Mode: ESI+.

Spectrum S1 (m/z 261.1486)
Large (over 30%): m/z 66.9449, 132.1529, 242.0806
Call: Ion formula probably C16H21O3+. Another ion of the same compound would help confirm this. Much of the strong signal is not assigned to this ion. RT = 1312 s Energy setting: 30.

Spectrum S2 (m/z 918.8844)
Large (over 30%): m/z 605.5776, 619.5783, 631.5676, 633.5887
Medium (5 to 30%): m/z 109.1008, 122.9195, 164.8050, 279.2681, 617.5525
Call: Ion formula C59H116NO5+; adduct and structure open. This scan alone may not settle the call. Much of the strong signal is not assigned to this ion. RT = 1313 s Energy setting: 30.

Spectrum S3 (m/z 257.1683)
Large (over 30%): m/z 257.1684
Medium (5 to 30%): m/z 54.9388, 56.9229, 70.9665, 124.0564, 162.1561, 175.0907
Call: Ion formula C13H25N2OS+; adduct and structure open. This scan alone may not settle the call. RT = 1312 s Energy setting: 30.

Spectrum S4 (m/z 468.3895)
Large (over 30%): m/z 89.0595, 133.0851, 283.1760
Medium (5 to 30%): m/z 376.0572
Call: C24H54NO7+; most likely C24H50O7 as [M+NH4]+. No structure assigned. Likely class: Organooxygen compounds. RT = 1313 s Energy setting: 30.
Candidates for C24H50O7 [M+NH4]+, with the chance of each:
- Hexaethylene glycol monododecyl ether, CCCCCCCCCCCCOCCOCCOCCOCCOCCOCCO, p=26%
- none of these, p=74%

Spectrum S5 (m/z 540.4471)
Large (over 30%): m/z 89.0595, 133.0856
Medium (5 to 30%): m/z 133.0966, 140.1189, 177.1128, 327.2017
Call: [M+NH4]+ of C28H58O8; a weak lead is CCCCCCCCCCCCCCOCCOCCOCCOCCOCCOCCOCCO or something close to it. RT = 1311 s Energy setting: 30.
Candidates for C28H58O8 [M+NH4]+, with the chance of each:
- CCCCCCCCCCCCCCOCCOCCOCCOCCOCCOCCOCCO, p=59%
- none of these, p=41%
Fragment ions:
- 327.2017 C14H31O8+

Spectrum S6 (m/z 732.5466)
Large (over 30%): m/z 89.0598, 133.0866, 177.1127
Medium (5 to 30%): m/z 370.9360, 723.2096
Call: C36H78NO13+; most likely C36H74O13 as [M+NH4]+. No structure assigned. Likely class: Organooxygen compounds. RT = 1310 s Energy setting: 30.
Candidates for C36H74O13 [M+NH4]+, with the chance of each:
- CCCCCCCCCCCCOCCOCCOCCOCCOCCOCCOCCOCCOCCOCCOCCOCCO, p=45%
- CCCCCCCOCCOCCOCCOCCOCCOCCOCCOCCOCCOCCOCCOCCOCCCCC, p=7%
- none of these, p=48%
Fragment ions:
- 177.1127 C8H17O4+
- 133.0866 C6H13O3+
- 89.0598 C4H9O2+

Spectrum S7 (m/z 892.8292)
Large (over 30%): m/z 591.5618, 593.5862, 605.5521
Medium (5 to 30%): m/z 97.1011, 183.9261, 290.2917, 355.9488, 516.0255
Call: Ion formula probably C56H110NO6+. This scan alone may not settle the call. The spectrum may be mixed. RT = 1311 s Energy setting: 30.

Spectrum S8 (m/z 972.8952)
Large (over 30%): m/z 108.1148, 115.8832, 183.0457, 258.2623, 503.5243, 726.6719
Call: Ion formula probably C62H118NO6+. Much of the strong signal is not assigned to this ion. RT = 1310 s Energy setting: 30.

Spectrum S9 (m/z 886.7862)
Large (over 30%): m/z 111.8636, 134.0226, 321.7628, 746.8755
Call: Ion formula probably C56H104NO6+. This scan alone may not settle the call. Much of the strong signal is not assigned to this ion. RT = 1312 s Energy setting: 30.

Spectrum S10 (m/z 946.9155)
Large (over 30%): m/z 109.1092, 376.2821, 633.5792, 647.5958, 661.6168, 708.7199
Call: Ion formula probably C61H120NO5+. RT = 1312 s Energy setting: 30.
Fragment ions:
- 708.7199 C46H94NO3+
- 647.5958 C42H79O4+
- 633.5792 C41H77O4+

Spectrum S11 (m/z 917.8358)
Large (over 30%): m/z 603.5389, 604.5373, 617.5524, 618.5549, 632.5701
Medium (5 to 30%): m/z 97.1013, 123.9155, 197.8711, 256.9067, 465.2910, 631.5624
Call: Ion formula C58H110NO6+; adduct and structure open. The selected precursor is its M+1 isotope peak. RT = 1312 s Energy setting: 30.

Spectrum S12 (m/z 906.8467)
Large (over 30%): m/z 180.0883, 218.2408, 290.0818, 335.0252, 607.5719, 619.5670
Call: Ion formula probably C57H112NO6+. This scan alone may not settle the call. RT = 1312 s Energy setting: 30.

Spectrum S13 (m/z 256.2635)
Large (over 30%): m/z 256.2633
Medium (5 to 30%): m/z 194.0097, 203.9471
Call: Ion formula probably C16H34NO+. This scan alone may not settle the call. RT = 1311 s Energy setting: 30.

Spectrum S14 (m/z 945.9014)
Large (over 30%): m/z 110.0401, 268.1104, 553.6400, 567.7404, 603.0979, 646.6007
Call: Ion formula probably C61H118NO5+. The selected precursor is its M+1 isotope peak. RT = 1310 s Energy setting: 30.

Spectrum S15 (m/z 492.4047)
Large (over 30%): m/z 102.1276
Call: Ion formula probably C30H54NO4+. RT = 1311 s Energy setting: 30.
Fragment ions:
- 102.1276 C6H16N+

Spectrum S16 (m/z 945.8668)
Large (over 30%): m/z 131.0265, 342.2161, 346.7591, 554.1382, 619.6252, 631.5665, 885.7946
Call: Ion formula C60H114NO6+; adduct and structure open. The selected precursor is its M+1 isotope peak. The spectrum may be mixed. RT = 1312 s Energy setting: 30.

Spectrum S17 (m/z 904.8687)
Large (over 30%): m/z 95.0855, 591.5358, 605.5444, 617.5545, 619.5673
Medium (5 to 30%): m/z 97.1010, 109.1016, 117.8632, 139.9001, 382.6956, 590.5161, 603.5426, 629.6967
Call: Ion formula probably C58H114NO5+. The spectrum may be mixed. RT = 1311 s Energy setting: 30.

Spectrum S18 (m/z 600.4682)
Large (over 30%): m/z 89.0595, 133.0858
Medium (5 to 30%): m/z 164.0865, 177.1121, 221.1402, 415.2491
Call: [M+NH4]+ of C30H62O10; probably Polidocanol, CCCCCCCCCCCCOCCOCCOCCOCCOCCOCCOCCOCCOCCO or a near isomer. Likely class: Organooxygen compounds. RT = 1311 s Energy setting: 30.
Candidates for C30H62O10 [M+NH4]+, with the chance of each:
- Polidocanol, CCCCCCCCCCCCOCCOCCOCCOCCOCCOCCOCCOCCOCCO, p=72%
- none of these, p=28%
Fragment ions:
- 221.1402 C13H19NO2+•
- 177.1121 C8H17O4+
- 133.0858 C6H13O3+
- 89.0595 C4H9O2+

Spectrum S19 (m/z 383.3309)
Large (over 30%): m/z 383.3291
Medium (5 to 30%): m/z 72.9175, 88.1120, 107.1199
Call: Ion formula probably C27H43O+. This scan alone may not settle the call. RT = 1312 s Energy setting: 30.

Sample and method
Organism: Caenorhabditis elegans
MS platform: Thermo Orbitrap ID-X Tribrid
Material: whole worms (day 1 adults)
Medium: NGM plates with OP50, 51 mM NaCl
Method: positive mode lipidomics, C18
Time: day 1 adult
Genotype: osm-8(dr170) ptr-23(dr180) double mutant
Sample metadata: sample source: C.Elegans tissue
Title: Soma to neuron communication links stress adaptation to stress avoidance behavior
